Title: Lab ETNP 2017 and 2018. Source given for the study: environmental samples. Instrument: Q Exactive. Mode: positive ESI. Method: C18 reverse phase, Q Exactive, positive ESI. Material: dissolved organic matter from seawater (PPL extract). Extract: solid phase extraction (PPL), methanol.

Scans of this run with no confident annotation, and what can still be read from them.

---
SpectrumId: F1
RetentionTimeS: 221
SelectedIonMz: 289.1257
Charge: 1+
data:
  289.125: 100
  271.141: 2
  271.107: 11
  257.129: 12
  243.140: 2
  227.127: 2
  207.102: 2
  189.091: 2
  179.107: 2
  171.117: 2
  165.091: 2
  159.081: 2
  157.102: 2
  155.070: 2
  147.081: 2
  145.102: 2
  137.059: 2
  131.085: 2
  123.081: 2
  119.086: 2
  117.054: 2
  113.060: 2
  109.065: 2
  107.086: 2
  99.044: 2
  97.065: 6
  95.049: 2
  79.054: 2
By mass alone: 171.117 C13H15+, 157.102 C12H13+, 131.085 C10H11+, 123.081 C8H11O+, 119.086 C9H11+, 117.054 C5H9O3+, 113.060 C6H9O2+, 109.065 C7H9O+, 107.086 C8H11+, 99.044 C5H7O2+, 97.065 C6H9O+, 95.049 C6H7O+, 79.054 C6H7+. No formula scored well. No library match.

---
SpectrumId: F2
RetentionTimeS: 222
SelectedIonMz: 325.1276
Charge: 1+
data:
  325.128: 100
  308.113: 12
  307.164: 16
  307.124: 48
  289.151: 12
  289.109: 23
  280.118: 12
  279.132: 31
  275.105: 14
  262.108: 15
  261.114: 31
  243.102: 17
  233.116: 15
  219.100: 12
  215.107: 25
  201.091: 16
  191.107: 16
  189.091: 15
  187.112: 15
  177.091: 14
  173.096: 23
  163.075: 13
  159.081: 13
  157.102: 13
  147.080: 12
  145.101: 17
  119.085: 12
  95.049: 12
C16H21O7+; most likely C16H20O7 as [M+H]+. No structure assigned.
Annotated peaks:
95.049 C6H7O+
119.085 C9H11+
147.080 C10H11O+
157.102 C12H13+
159.081 C11H11O+
163.075 C10H11O2+
173.096 C12H13O+
177.091 C11H13O2+
187.112 C13H15O+
189.091 C12H13O2+
191.107 C12H15O2+
201.091 C13H13O2+
215.107 C14H15O2+
243.102 C15H15O3+ (CH6O4 lost)
325.128 precursor

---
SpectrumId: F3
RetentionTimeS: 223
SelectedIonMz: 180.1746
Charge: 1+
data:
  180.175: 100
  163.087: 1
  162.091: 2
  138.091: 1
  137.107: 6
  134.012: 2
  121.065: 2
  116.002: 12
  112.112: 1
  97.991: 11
Best ion formula, uncertain: C12H22N+. The call may need more than this one scan.

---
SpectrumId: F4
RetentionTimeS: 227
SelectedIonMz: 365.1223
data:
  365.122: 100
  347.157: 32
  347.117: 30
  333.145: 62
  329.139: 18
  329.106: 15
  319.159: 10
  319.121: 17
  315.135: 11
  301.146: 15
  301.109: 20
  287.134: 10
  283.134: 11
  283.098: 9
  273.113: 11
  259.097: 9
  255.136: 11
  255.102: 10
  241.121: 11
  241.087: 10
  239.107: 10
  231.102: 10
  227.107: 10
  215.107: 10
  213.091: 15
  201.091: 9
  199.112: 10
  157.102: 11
Ion formula C18H21O8+; adduct and structure open. This scan alone may not settle the call.

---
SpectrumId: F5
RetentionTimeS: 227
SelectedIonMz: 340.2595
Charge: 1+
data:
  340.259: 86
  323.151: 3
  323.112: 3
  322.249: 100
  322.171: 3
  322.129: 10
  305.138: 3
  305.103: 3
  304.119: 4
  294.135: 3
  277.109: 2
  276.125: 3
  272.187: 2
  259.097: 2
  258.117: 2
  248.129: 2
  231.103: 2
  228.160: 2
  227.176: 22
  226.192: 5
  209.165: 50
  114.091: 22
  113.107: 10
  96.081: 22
Tentatively O=C1CCCCCNC(=O)CCCCCNC(=O)CCCCCN1 (C18H33N3O3, [M+H]+).
Possible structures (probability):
O=C1CCCCCNC(=O)CCCCCNC(=O)CCCCCN1 as [M+H]+, p=69%
6-[6-(6-aminohexanoylamino)hexanoylamino]hexanoic acid, NCCCCCC(=O)NCCCCCC(=O)NCCCCCC(=O)O as [M+H-H2O]+, p=3%
none of these, p=28%
Annotated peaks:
96.081 C6H10N+
113.107 C6H13N2+
114.091 C6H12NO+
209.165 C12H21N2O+
226.192 C12H24N3O+
227.176 C12H23N2O2+
322.249 C18H32N3O2+ (H2O lost)
340.259 precursor

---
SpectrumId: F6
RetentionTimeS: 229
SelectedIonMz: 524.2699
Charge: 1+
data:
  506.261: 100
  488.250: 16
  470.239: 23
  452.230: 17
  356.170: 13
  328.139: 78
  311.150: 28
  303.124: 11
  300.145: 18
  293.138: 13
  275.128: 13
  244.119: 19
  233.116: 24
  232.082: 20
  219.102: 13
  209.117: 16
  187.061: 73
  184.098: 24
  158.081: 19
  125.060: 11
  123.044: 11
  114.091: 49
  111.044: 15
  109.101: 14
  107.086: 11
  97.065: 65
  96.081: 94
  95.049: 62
C23H42NO12+; most likely C23H41NO12 as [M+H]+. No structure assigned.
Annotated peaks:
95.049 C6H7O+
96.081 C6H10N+
97.065 C6H9O+
107.086 C8H11+
109.101 C8H13+
111.044 C6H7O2+
114.091 C6H12NO+
123.044 C7H7O2+
125.060 C7H9O2+
158.081 C7H12NO3+
184.098 C9H14NO3+
187.061 C8H11O5+
209.117 C12H17O3+
219.102 C13H15O3+
232.082 C9H14NO6+
233.116 C14H17O3+
244.119 C11H18NO5+
275.128 C16H19O4+
300.145 C14H22NO6+
470.239 C23H36NO9+ (3 H2O lost)
488.250 C23H38NO10+ (2 H2O lost)
506.261 C23H40NO11+ (H2O lost)

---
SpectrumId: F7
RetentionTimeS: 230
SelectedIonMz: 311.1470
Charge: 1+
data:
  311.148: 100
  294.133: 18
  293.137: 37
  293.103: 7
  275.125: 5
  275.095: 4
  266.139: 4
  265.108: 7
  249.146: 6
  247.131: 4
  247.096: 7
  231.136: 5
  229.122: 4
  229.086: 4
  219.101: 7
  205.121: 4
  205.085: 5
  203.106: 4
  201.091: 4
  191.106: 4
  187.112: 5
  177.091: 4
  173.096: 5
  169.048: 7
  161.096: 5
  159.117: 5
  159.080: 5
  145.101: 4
Best ion formula, uncertain: C14H24NaO6+. This ion alone may not settle the call.

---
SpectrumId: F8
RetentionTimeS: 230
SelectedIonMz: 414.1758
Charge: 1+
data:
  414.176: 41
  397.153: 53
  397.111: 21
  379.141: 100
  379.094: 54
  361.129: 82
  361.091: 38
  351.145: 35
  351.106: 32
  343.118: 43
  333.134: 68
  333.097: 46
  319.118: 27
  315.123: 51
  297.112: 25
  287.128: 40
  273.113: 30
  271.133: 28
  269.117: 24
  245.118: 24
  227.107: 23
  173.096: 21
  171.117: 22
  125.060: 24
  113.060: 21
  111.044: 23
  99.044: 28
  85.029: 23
C19H28NO9+; most likely C19H24O9 as [M+NH4]+. No structure assigned.
Annotated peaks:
85.029 C4H5O2+
99.044 C5H7O2+
111.044 C6H7O2+
113.060 C6H9O2+
125.060 C7H9O2+
171.117 C13H15+
173.096 C12H13O+
227.107 C15H15O2+
245.118 C15H17O3+
269.117 C17H17O3+
271.133 C17H19O3+
273.113 C16H17O4+
287.128 C17H19O4+
297.112 C18H17O4+
315.123 C18H19O5+ (CH9NO4 lost)
319.118 C17H19O6+ (C2H9NO3 lost)
333.097 C17H17O7+ (C2H11NO2 lost)
333.134 C18H21O6+ (CH7NO3 lost)
343.118 C19H19O6+ (H9NO3 lost)
361.129 C19H21O7+ (2 H2O + NH3 lost)
414.176 precursor

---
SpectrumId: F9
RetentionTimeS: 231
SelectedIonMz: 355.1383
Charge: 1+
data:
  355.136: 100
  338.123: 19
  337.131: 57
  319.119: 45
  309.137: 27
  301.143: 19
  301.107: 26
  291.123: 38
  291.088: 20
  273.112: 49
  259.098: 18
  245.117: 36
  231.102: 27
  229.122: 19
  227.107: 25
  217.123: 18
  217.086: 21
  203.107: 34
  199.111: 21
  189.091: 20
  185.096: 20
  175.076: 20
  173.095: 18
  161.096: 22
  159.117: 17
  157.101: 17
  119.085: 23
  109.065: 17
C17H23O8+; most likely C17H22O8 as [M+H]+. No structure assigned.
Annotated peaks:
109.065 C7H9O+
119.085 C9H11+
157.101 C12H13+
159.117 C12H15+
161.096 C11H13O+
175.076 C11H11O2+
185.096 C13H13O+
189.091 C12H13O2+
199.111 C14H15O+
203.107 C13H15O2+
217.086 C13H13O3+
217.123 C14H17O2+
227.107 C15H15O2+
229.122 C15H17O2+
231.102 C14H15O3+
245.117 C15H17O3+
259.098 C15H15O4+ (C2H8O4 lost)
273.112 C16H17O4+ (CH6O4 lost)
291.123 C16H19O5+ (CH2O2 + H2O lost)
301.107 C17H17O5+ (3 H2O lost)
355.136 precursor

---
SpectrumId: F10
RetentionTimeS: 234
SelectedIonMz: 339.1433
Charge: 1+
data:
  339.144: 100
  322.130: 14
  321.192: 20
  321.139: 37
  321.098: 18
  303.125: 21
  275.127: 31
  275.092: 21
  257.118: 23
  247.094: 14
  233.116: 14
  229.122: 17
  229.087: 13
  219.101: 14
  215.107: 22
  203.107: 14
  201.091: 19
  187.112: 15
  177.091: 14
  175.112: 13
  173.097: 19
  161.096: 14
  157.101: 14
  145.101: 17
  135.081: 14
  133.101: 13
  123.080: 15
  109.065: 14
C17H23O7+; most likely C17H22O7 as [M+H]+. No structure assigned.
Annotated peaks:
109.065 C7H9O+
123.080 C8H11O+
135.081 C9H11O+
157.101 C12H13+
161.096 C11H13O+
173.097 C12H13O+
175.112 C12H15O+
177.091 C11H13O2+
187.112 C13H15O+
201.091 C13H13O2+
203.107 C13H15O2+
215.107 C14H15O2+
229.122 C15H17O2+
233.116 C14H17O3+
257.118 C16H17O3+ (CH6O4 lost)
275.092 C15H15O5+ (C2H8O2 lost)
339.144 precursor

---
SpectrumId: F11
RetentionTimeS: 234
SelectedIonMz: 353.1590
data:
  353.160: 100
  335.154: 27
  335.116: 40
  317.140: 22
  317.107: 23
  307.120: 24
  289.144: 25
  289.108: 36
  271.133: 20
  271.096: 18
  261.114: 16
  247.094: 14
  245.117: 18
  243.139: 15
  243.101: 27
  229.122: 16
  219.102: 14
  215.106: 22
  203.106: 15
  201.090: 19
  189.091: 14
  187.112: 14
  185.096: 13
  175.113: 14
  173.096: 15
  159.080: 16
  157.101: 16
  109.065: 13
C18H25O7+; most likely C18H24O7 as [M+H]+. No structure assigned.
Annotated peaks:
109.065 C7H9O+
157.101 C12H13+
159.080 C11H11O+
173.096 C12H13O+
175.113 C12H15O+
185.096 C13H13O+
187.112 C13H15O+
189.091 C12H13O2+
201.090 C13H13O2+
203.106 C13H15O2+
215.106 C14H15O2+
219.102 C13H15O3+
229.122 C15H17O2+
243.101 C15H15O3+
243.139 C16H19O2+
245.117 C15H17O3+
271.096 C16H15O4+ (C2H10O3 lost)
271.133 C17H19O3+ (CH6O4 lost)
289.108 C16H17O5+ (C2H8O2 lost)
289.144 C17H21O4+ (CH2O2 + H2O lost)
353.160 precursor

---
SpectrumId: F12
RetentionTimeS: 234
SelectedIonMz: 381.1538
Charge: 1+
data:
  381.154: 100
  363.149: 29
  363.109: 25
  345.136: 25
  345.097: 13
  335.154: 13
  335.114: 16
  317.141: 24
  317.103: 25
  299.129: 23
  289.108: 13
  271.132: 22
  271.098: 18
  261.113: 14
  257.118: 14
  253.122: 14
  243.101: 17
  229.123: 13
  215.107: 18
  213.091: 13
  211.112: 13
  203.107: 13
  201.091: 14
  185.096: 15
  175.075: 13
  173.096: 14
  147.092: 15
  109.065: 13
C19H25O8+; most likely C19H24O8 as [M+H]+. No structure assigned.
Annotated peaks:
109.065 C7H9O+
173.096 C12H13O+
175.075 C11H11O2+
185.096 C13H13O+
201.091 C13H13O2+
203.107 C13H15O2+
211.112 C15H15O+
213.091 C14H13O2+
215.107 C14H15O2+
229.123 C15H17O2+
253.122 C17H17O2+
257.118 C16H17O3+
261.113 C15H17O4+
289.108 C16H17O5+ (C3H8O3 lost)
299.129 C18H19O4+ (CH6O4 lost)
317.103 C17H17O6+ (C2H8O2 lost)
381.154 precursor

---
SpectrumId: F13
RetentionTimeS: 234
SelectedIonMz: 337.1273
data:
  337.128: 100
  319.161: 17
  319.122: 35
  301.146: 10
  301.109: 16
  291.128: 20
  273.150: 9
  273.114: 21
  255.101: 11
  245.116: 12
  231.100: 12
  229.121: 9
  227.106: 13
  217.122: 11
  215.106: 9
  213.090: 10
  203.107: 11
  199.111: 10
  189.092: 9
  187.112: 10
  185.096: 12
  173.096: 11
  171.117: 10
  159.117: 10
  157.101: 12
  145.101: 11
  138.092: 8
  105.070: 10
Best ion formula, uncertain: C17H21O7+.
Annotated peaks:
105.070 C8H9+
157.101 C12H13+
159.117 C12H15+
171.117 C13H15+
173.096 C12H13O+
185.096 C13H13O+
187.112 C13H15O+
189.092 C12H13O2+
199.111 C14H15O+
203.107 C13H15O2+
213.090 C14H13O2+
215.106 C14H15O2+
217.122 C14H17O2+
227.106 C15H15O2+
255.101 C16H15O3+ (CH6O4 lost)
337.128 precursor

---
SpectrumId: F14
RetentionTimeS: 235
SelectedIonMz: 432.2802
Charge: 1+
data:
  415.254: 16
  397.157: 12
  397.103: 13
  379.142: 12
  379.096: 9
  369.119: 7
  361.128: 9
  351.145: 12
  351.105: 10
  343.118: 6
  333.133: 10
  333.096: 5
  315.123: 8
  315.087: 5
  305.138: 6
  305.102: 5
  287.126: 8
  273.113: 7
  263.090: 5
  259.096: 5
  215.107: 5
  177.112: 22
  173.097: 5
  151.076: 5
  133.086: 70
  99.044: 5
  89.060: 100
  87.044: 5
Best ion formula, uncertain: C18H42NO10+.
Annotated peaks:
87.044 C4H7O2+
89.060 C4H9O2+
99.044 C5H7O2+
151.076 C9H11O2+
173.097 C12H13O+
177.112 C8H17O4+
215.107 C14H15O2+
415.254 C18H39O10+ (NH3 lost)

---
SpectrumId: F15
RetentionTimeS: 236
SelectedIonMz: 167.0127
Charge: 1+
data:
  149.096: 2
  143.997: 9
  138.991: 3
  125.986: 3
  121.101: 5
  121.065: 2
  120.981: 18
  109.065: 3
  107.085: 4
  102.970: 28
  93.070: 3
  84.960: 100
Likely inorganic or metal-containing ion.

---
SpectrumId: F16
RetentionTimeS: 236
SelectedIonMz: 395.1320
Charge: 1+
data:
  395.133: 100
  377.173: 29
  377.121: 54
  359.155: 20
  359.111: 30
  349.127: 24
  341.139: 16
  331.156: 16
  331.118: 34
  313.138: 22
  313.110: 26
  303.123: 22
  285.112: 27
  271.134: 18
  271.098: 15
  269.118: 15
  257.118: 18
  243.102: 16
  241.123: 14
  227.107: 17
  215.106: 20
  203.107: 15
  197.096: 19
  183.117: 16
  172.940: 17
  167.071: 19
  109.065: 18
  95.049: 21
C19H23O9+; most likely C19H22O9 as [M+H]+. No structure assigned.
Annotated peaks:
95.049 C6H7O+
109.065 C7H9O+
167.071 C9H11O3+
183.117 C14H15+
197.096 C14H13O+
203.107 C13H15O2+
215.106 C14H15O2+
227.107 C15H15O2+
241.123 C16H17O2+
243.102 C15H15O3+
257.118 C16H17O3+
269.118 C17H17O3+
271.134 C17H19O3+
285.112 C17H17O4+
303.123 C17H19O5+ (C2H4O4 lost)
331.118 C18H19O6+ (CH2O2 + H2O lost)
395.133 precursor

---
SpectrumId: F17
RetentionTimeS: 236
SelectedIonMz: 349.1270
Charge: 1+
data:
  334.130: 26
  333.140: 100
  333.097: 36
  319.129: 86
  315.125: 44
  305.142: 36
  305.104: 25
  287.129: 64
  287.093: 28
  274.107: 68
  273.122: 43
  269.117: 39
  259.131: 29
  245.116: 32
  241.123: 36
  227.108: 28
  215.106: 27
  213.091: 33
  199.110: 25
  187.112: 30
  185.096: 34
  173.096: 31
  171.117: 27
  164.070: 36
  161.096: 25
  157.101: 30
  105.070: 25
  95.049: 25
Ion formula C18H21O7+; adduct and structure open.
Annotated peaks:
95.049 C6H7O+
105.070 C8H9+
157.101 C12H13+
161.096 C11H13O+
171.117 C13H15+
173.096 C12H13O+
185.096 C13H13O+
187.112 C13H15O+
213.091 C14H13O2+
215.106 C14H15O2+
227.108 C15H15O2+
241.123 C16H17O2+
269.117 C17H17O3+ (CH4O4 lost)
333.097 C17H17O7+ (CH4 lost)

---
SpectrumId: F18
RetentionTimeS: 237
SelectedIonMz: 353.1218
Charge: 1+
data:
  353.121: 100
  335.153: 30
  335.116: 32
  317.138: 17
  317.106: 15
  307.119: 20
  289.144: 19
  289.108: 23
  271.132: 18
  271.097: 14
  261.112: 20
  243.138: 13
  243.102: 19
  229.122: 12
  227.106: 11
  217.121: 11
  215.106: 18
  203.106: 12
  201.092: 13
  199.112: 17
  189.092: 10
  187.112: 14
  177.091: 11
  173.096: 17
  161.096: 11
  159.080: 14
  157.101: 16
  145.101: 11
Likely calcium adduct ion: CaC15H25N2O3S+.

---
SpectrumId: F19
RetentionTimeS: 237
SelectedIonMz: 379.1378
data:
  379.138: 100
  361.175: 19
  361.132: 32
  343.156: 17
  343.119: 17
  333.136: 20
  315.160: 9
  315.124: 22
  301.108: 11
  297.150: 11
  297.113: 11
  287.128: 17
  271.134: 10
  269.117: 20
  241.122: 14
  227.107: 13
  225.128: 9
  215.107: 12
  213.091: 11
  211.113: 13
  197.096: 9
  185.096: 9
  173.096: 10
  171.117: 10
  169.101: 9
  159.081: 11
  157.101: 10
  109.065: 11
Ion formula C19H23O8+; adduct and structure open.
Annotated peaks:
109.065 C7H9O+
157.101 C12H13+
159.081 C11H11O+
169.101 C13H13+
171.117 C13H15+
173.096 C12H13O+
185.096 C13H13O+
197.096 C14H13O+
211.113 C15H15O+
213.091 C14H13O2+
215.107 C14H15O2+
225.128 C16H17O+
227.107 C15H15O2+
241.122 C16H17O2+
269.117 C17H17O3+
287.128 C17H19O4+ (C2H4O4 lost)
297.113 C18H17O4+ (CH6O4 lost)
315.124 C18H19O5+ (CH2O2 + H2O lost)
343.119 C19H19O6+ (2 H2O lost)
379.138 precursor
